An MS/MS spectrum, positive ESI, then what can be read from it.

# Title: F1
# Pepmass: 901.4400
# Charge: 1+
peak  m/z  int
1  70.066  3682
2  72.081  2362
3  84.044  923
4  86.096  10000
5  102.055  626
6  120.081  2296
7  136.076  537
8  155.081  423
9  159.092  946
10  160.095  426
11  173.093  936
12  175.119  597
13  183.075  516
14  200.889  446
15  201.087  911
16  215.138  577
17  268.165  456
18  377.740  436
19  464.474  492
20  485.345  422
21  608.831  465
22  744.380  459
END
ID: Fragments with one fitting formula: 159.092 C10H11N2+, 120.081 C8H10N+, 102.055 C4H8NO2+, 86.096 C5H12N+, 84.044 C4H6NO+, 72.081 C4H10N+, 70.066 C4H8N+. Commonly read as 120.081 (phenylalanine immonium), 86.096 (leucine or isoleucine immonium), 70.066 (proline immonium), though other structures fit. Formula: undetermined. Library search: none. It comes off at 194 s.

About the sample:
Organism: Mus musculus
Acquired on: Q Exactive
Preparation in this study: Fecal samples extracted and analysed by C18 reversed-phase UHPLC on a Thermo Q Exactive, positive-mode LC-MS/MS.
Sample metadata: latitude and longitude as deposited: 42.06 N, 87.67 W; strain: C57BL/6N; medium: regular chow diet; method: C18 RP UHPLC, Q Exactive, positive mode; treatment: sleep disruption; material: feces; time: day 2 of sleep disruption
Dataset: ONR MouseStudy
Repository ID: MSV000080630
